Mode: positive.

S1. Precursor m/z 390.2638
strong (>30%): 183.0628 149.0233 [C8H5O3+] 131.0853 [C10H11+] 119.0854 [C9H11+] 117.0698 [C9H9+] 105.0700 [C8H9+] 93.0699 [C7H9+] 91.0542 [C7H7+] 81.0700 [C6H9+] 79.0544 [C6H7+]
medium (5-30%): 171.1171 [C13H15+] 169.1011 [C13H13+] 159.1169 [C12H15+] 157.1011 [C12H13+] 147.0802 [C10H11O+] 145.1012 [C11H13+] 143.0854 [C11H11+] 135.0802 [C9H11O+] 133.1009 [C10H13+] 133.0646 [C9H9O+] 129.0698 [C10H9+] 121.1010 [C9H13+] 121.0647 [C8H9O+] 109.0648 [C7H9O+] 107.0855 [C8H11+] 107.0493 [C7H7O+] 95.0854 [C7H11+] 67.0545 [C5H7+]
Assignment: Ion C23H36NO4+, likely [M+NH4]+ of C23H32O4; structure open. Confidence 0.72. Eluted at 4.2 min.

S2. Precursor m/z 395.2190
strong (>30%): 395.2194 [C23H32NaO4+ (precursor)]
medium (5-30%): 137.0597 [C8H9O2+] 119.0854 [C9H11+] 107.0491 [C7H7O+] 93.0700 [C7H9+] 91.0544 [C7H7+] 81.0702 [C6H9+] 79.0545 [C6H7+]
weak (<5%): 184.0744 161.0959 [C11H13O+] 149.0961 [C10H13O+] 147.1161 [C11H15+] 147.0804 [C10H11O+] 133.1009 [C10H13+] 133.0647 [C9H9O+] 131.0860 [C10H11+] 129.0697 [C10H9+] 121.1016 [C9H13+] 121.0653 [C8H9O+] 117.0697 [C9H9+] 109.0647 [C7H9O+] 107.0854 [C8H11+] 105.0702 [C8H9+] 95.0495 [C6H7O+] 81.0339 [C5H5O+] 69.0704 [C5H9+] 67.0547 [C5H7+] 55.0549 [C4H7+]
Assignment: Best ion formula, uncertain: C23H32NaO4+. Confidence 0.66. Eluted at 4.3 min.

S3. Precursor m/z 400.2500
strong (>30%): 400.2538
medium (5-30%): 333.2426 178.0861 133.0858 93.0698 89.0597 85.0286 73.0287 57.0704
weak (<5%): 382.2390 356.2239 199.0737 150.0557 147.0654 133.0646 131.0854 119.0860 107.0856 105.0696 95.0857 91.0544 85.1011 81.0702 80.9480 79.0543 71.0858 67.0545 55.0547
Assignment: Small ions: 133.0858 C6H13O3+, 131.0854 C10H11+, 119.0860 C9H11+, 107.0856 C8H11+, 105.0696 C8H9+, 95.0857 C7H11+, 93.0698 C7H9+, 91.0544 C7H7+, 89.0597 C4H9O2+, 85.1011 C6H13+, 85.0286 C4H5O2+, 81.0702 C6H9+, 79.0543 C6H7+, 73.0287 C3H5O2+, 71.0858 C5H11+, 67.0545 C5H7+, 57.0704 C4H9+, 55.0547 C4H7+. Often a marker: 133.0858 (polyethylene glycol unit), 91.0544 (benzyl or tropylium), 89.0597 (polyethylene glycol unit); isomers are possible. Eluted at 4.8 min.

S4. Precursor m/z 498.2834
strong (>30%): 313.2728 [C19H37O3+ (C3H8NO6P lost)] 184.0732 [C5H15NO4P+] 155.0103 [C3H8O5P+] 88.0393 [C3H6NO2+]
medium (5-30%): 437.2034 393.2397 [C19H38O6P+ (C3H7NO3 lost)] 326.2686 [C19H36NO3+ (C3H9O6P lost)] 314.2760 185.0768 173.0210 [C3H10O6P+] 106.0498 [C3H8NO3+] 104.1069 [C5H14NO+] 98.9841 [H4O4P+] 95.0855 [C7H11+] 86.0964 [C5H12N+] 85.1012 [C6H13+] 81.0699 [C6H9+] 71.0857 [C5H11+] 60.0448 [C2H6NO+] 57.0703 [C4H9+]
weak (<5%): 239.2370 [C16H31O+] 236.1283 190.0861 186.0776 167.9797 109.1012 [C8H13+] 83.0855 [C6H11+] 69.0701
Assignment: Tentatively the lipid LPS 16:0 (C22H44NO9P, [M+H]+). Confidence 0.55. Eluted at 4.2 min.

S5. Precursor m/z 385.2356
strong (>30%): 385.2350 [C24H33O4+ (precursor)]
medium (5-30%): 339.1962 [C22H27O3+ (C2H6O lost)] 321.1851 [C22H25O2+ (C2H8O2 lost)] 241.1221 [C16H17O2+ (C8H16O2 lost)] 215.1425 [C15H19O+ (C9H14O3 lost)] 213.1272 [C15H17O+ (C9H16O3 lost)] 199.1126 [C14H15O+ (C10H18O3 lost)] 181.1013 [C14H13+] 175.1121 [C12H15O+] 159.0806 [C11H11O+] 157.1013 [C12H13+] 145.0646 [C10H9O+] 135.0805 [C9H11O+] 133.0648 [C9H9O+] 131.0853 [C10H11+] 129.0696 [C10H9+] 119.0856 [C9H11+] 117.0698 [C9H9+] 112.9998 107.0854 [C8H11+] 105.0698 [C8H9+] 95.0854 [C7H11+] 95.0491 [C6H7O+] 93.0700 [C7H9+] 91.0543 [C7H7+] 81.0700 [C6H9+] 75.0443 [C3H7O2+] 67.0546 [C5H7+]
Assignment: Best ion formula, uncertain: C24H33O4+. A better scan would help confirm this. Confidence 0.63. Eluted at 4.7 min.

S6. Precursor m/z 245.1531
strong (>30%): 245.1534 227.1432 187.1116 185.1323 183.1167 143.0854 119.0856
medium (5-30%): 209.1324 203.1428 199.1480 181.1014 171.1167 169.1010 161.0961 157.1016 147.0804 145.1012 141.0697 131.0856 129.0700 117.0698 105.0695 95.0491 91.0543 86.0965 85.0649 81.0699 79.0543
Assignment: Mass differences fit H2O to 227.1432, 2 H2O to 209.1324, C2H2O to 203.1428, C2H4O2 to 185.1323. Small ions: 171.1167 C13H15+, 169.1010 C13H13+, 157.1016 C12H13+, 145.1012 C11H13+, 143.0854 C11H11+, 141.0697 C11H9+, 131.0856 C10H11+, 129.0700 C10H9+, 119.0856 C9H11+, 117.0698 C9H9+, 105.0695 C8H9+, 95.0491 C6H7O+, 91.0543 C7H7+, 86.0965 C5H12N+, 85.0649 C5H9O+, 81.0699 C6H9+, 79.0543 C6H7+. Often a marker: 91.0543 (benzyl or tropylium), 86.0965 (leucine or isoleucine immonium); isomers are possible. Eluted at 4.2 min.

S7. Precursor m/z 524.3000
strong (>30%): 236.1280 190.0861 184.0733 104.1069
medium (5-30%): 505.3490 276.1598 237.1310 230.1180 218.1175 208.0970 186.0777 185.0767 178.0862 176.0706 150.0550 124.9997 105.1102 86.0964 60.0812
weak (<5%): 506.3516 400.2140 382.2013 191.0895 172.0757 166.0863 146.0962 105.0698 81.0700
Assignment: Small ions: 104.1069 C5H14NO+, 86.0964 C5H12N+, 60.0812 C3H10N+. Often a marker: 104.1069 (choline); isomers are possible. Eluted at 4.5 min.

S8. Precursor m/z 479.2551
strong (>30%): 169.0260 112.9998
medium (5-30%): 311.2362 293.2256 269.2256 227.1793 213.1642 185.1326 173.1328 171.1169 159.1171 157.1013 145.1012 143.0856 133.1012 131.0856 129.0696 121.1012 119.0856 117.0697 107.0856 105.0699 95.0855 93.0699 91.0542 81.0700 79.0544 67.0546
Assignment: Small ions: 173.1328 C13H17+, 171.1169 C13H15+, 159.1171 C12H15+, 157.1013 C12H13+, 145.1012 C11H13+, 143.0856 C11H11+, 133.1012 C10H13+, 131.0856 C10H11+, 129.0696 C10H9+, 121.1012 C9H13+, 119.0856 C9H11+, 117.0697 C9H9+, 107.0856 C8H11+, 105.0699 C8H9+, 95.0855 C7H11+, 93.0699 C7H9+, 91.0542 C7H7+, 81.0700 C6H9+, 79.0544 C6H7+, 67.0546 C5H7+. Formula candidates: C26H40O6P+ (score 0.41, explains 100%). Eluted at 4.6 min.

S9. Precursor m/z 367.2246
strong (>30%): 367.2255 [C17H36O6P+ (precursor)] 195.1225 133.0858 [C6H13O3+] 89.0597 [C4H9O2+] 57.0703 [C4H9+]
medium (5-30%): 177.1122 143.0858 [C11H11+] 133.1011 [C10H13+] 131.0855 [C10H11+] 121.1016 [C9H13+] 119.0856 [C9H11+] 117.0699 [C9H9+] 107.0857 [C8H11+] 105.0698 [C8H9+] 95.0855 [C7H11+] 93.0698 [C7H9+] 91.0543 [C7H7+] 90.0631 85.1012 [C6H13+] 81.0701 [C6H9+] 79.0545 [C6H7+] 71.0858 [C5H11+] 69.0702 [C5H9+] 67.0547 [C5H7+] 55.0548 [C4H7+]
weak (<5%): 161.0956 [C11H13O+] 151.0962 107.0700 [C4H11O3+]
Assignment: Best ion formula, uncertain: C17H36O6P+. The call may need more than this one scan. Confidence 0.56. Eluted at 4.6 min.

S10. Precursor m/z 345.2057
strong (>30%): 345.2051 [C21H29O4+ (precursor)] 313.1789 [C20H25O3+ (CH4O lost)] 295.1684 [C20H23O2+ (CH6O2 lost)] 255.1375 [C17H19O2+ (C4H10O2 lost)] 237.1272 211.1118 [C15H15O+ (C6H14O3 lost)] 195.1166 [C15H15+ (C6H14O4 lost)] 175.1117 [C12H15O+ (C9H14O3 lost)] 173.0961 [C12H13O+ (C9H16O3 lost)] 171.0803 [C12H11O+ (C9H18O3 lost)] 169.1010 [C13H13+ (C8H16O4 lost)] 159.0804 [C11H11O+ (C10H18O3 lost)] 149.0961 [C10H13O+ (C11H16O3 lost)] 147.0804 [C10H11O+ (C11H18O3 lost)] 145.0648 [C10H9O+] 143.0855 [C11H11+] 133.0647 [C9H9O+] 131.0855 [C10H11+] 129.0698 [C10H9+] 117.0697 [C9H9+] 107.0855 [C8H11+] 105.0698 [C8H9+] 93.0699 [C7H9+] 91.0541 [C7H7+] 81.0699 [C6H9+] 79.0544 [C6H7+] 57.0339 [C3H5O+] 55.0183 [C3H3O+]
Assignment: Best ion formula, uncertain: C21H29O4+. Confidence 0.71. Eluted at 4.2 min.

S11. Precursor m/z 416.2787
strong (>30%): 133.0858 119.0855 [C9H11+] 89.0597 73.0286 [C3H5O2+]
medium (5-30%): 209.0780 185.0963 [C13H13O+] 177.1119 175.1119 [C12H15O+] 173.0961 [C12H13O+] 169.1013 [C13H13+] 161.0966 [C11H13O+] 159.0805 [C11H11O+] 157.1012 [C12H13+] 145.1014 [C11H13+] 143.0854 [C11H11+] 133.1011 [C10H13+] 133.0649 [C9H9O+] 131.0854 [C10H11+] 129.0699 [C10H9+] 117.0699 [C9H9+] 107.0850 [C8H11+] 105.0699 [C8H9+] 95.0856 [C7H11+] 93.0700 [C7H9+] 91.0543 [C7H7+] 87.0441 [C4H7O2+] 81.0699 [C6H9+] 79.0545 [C6H7+]
Assignment: Ion C25H38NO4+, likely [M+NH4]+ of C25H34O4; structure open. Confidence 0.70. Eluted at 4.5 min.

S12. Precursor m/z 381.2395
strong (>30%): 112.9998
medium (5-30%): 187.0365 [C9H8NaO3+ (C14H26 lost)] 111.1168 [C8H15+] 97.1012 [C7H13+] 83.0856 [C6H11+] 69.0702 [C5H9+] 57.0703 [C4H9+] 55.0547 [C4H7+]
weak (<5%): 169.0259 [C9H6NaO2+] 81.0700 71.0858
Assignment: Best ion formula, uncertain: C23H34NaO3+. This ion alone may not settle the call. Confidence 0.87. Eluted at 4.3 min.

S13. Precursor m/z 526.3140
strong (>30%): 341.3052 [C21H41O3+ (C3H8NO6P lost)] 184.0733 [C5H15NO4P+] 155.0103 [C3H8O5P+] 106.0499 [C3H8NO3+] 88.0394 [C3H6NO2+]
medium (5-30%): 421.2713 [C21H42O6P+ (C3H7NO3 lost)] 354.3001 [C21H40NO3+ (C3H9O6P lost)] 342.3083 267.2673 [C18H35O+] 185.0770 173.0210 [C3H10O6P+] 109.1013 [C8H13+] 105.1102 104.1070 [C5H14NO+] 98.9842 [H4O4P+] 97.1011 [C7H13+] 95.0854 [C7H11+] 86.0966 [C5H12N+] 85.1014 [C6H13+] 81.0701 [C6H9+] 71.0858 [C5H11+] 60.0449 [C2H6NO+] 57.0703 [C4H9+]
weak (<5%): 124.9998 123.1168 83.0857 [C6H11+] 67.0546 57.0341
Assignment: Tentatively the lipid LPS 18:0 (C24H48NO9P, [M+H]+). Confidence 0.92. Eluted at 4.7 min.

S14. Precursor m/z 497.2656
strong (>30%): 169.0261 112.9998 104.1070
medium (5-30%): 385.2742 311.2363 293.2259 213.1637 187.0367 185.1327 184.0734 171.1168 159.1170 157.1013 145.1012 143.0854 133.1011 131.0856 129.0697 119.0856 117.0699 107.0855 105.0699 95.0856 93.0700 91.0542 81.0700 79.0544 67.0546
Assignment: Small ions: 171.1168 C13H15+, 159.1170 C12H15+, 157.1013 C12H13+, 145.1012 C11H13+, 143.0854 C11H11+, 133.1011 C10H13+, 131.0856 C10H11+, 129.0697 C10H9+, 119.0856 C9H11+, 117.0699 C9H9+, 107.0855 C8H11+, 105.0699 C8H9+, 104.1070 C5H14NO+, 95.0856 C7H11+, 93.0700 C7H9+, 91.0542 C7H7+, 81.0700 C6H9+, 79.0544 C6H7+, 67.0546 C5H7+. Often a marker: 104.1070 (choline); isomers are possible. Eluted at 4.6 min.

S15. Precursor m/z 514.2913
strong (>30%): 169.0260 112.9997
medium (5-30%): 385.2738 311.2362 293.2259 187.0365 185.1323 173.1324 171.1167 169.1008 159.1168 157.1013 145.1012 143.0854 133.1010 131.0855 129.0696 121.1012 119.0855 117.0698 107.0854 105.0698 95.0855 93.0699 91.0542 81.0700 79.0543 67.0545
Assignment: Formula candidates: C26H45NO7P+ (score 0.70, explains 100%). The first would be C26H44NO7P as [M+H]+. Assuming C26H45NO7P+: main product ions: 385.2738 C25H37O3+, 311.2362 C22H31O+, 187.0365 C4H12O6P+, 185.1323 C14H17+, 173.1324 C13H17+, 171.1167 C13H15+, 169.1008 C13H13+, 169.0260 C4H10O5P+, 159.1168 C12H15+, 157.1013 C12H13+, 145.1012 C11H13+, 143.0854 C11H11+, 133.1010 C10H13+, 131.0855 C10H11+, 129.0696 C10H9+, 121.1012 C9H13+, 119.0855 C9H11+, 117.0698 C9H9+, 112.9997 CH6O4P+, 107.0854 C8H11+, 105.0698 C8H9+, 95.0855 C7H11+, 93.0699 C7H9+, 91.0542 C7H7+, 81.0700 C6H9+, 79.0543 C6H7+, 67.0545 C5H7+. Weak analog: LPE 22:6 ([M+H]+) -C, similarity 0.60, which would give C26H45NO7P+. Eluted at 4.6 min.

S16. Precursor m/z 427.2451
strong (>30%): 427.2446 [C24H36NaO5+ (precursor)] 309.1817 [C19H26NaO2+ (C5H10O3 lost)]
medium (5-30%): 223.0942 [C10H16NaO4+]
weak (<5%): 353.1725 [C20H26NaO4+ (C4H10O lost)] 329.1716 [C18H26NaO4+ (C6H10O lost)] 310.1852 289.1403 [C15H22NaO4+ (C9H14O lost)] 263.1242 259.1294 [C14H20NaO3+ (C10H16O2 lost)] 179.0675 [C8H12NaO3+] 169.1004 [C13H13+] 145.1011 143.0855 133.1008 131.0853 [C10H11+] 129.0697 121.1009 119.0855 [C9H11+] 117.0699 105.0698 [C8H9+] 97.0260 [C3H6NaO2+] 93.0699 91.0541 [C7H7+] 82.9451 81.0701 [C6H9+] 79.0543 [C6H7+] 73.0286 67.0546
Assignment: Best ion formula, uncertain: C24H36NaO5+. Confidence 0.78. Eluted at 4.4 min.

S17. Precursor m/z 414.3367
strong (>30%): 414.3360 [C27H44NO2+ (precursor)] 355.2638 [C24H35O2+ (C3H9N lost)] 119.0855 [C9H11+] 93.0699 [C7H9+] 91.0542 [C7H7+] 89.0596 79.0543 [C6H7+]
medium (5-30%): 169.0469 157.1013 [C12H13+] 155.0859 [C12H11+] 145.1013 [C11H13+] 133.1011 [C10H13+] 133.0863 131.0852 [C10H11+] 121.1012 [C9H13+] 117.0699 [C9H9+] 109.1011 [C8H13+] 107.0852 [C8H11+] 105.0701 [C8H9+] 99.0440 [C5H7O2+] 95.0854 [C7H11+] 87.0441 [C4H7O2+] 81.0699 [C6H9+] 73.0285 [C3H5O2+] 71.0493 [C4H7O+] 69.0702 [C5H9+] 67.0546 [C5H7+] 55.0548 [C4H7+]
Assignment: Probably FA 22:6 ester of choline, C27H44NO2, as [M]+. Confidence 0.73. Eluted at 4.6 min.

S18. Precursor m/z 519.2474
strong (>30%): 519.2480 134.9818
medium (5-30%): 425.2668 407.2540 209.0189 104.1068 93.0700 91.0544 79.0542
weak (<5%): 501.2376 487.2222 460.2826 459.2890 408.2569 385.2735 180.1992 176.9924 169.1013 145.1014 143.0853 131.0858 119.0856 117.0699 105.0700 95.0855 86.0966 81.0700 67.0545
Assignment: Mass differences fit H2O to 501.2376, CH4O to 487.2222. Small ions: 145.1014 C11H13+, 143.0853 C11H11+, 131.0858 C10H11+, 119.0856 C9H11+, 117.0699 C9H9+, 105.0700 C8H9+, 104.1068 C5H14NO+, 95.0855 C7H11+, 93.0700 C7H9+, 91.0544 C7H7+, 81.0700 C6H9+, 79.0542 C6H7+, 67.0545 C5H7+. Often a marker: 104.1068 (choline), 91.0544 (benzyl or tropylium); isomers are possible. Eluted at 4.6 min.

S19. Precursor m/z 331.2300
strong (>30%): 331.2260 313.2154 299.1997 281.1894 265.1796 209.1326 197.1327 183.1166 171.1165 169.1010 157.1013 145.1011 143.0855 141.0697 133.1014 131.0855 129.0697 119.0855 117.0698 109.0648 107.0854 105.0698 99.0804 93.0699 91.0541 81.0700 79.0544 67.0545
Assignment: Small ions: 131.0855 C10H11+, 129.0697 C10H9+, 119.0855 C9H11+, 117.0698 C9H9+, 109.0648 C7H9O+, 107.0854 C8H11+, 105.0698 C8H9+, 99.0804 C6H11O+, 93.0699 C7H9+, 91.0541 C7H7+, 81.0700 C6H9+, 79.0544 C6H7+, 67.0545 C5H7+. Often a marker: 91.0541 (benzyl or tropylium); isomers are possible. Eluted at 4.3 min.

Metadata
Source given for the study: environmental samples
Acquired on: Q Exactive
Preparation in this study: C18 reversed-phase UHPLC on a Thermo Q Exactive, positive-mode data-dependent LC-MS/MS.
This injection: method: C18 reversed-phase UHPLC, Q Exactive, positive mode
Study: EMP 500 Metabolomics
Keywords: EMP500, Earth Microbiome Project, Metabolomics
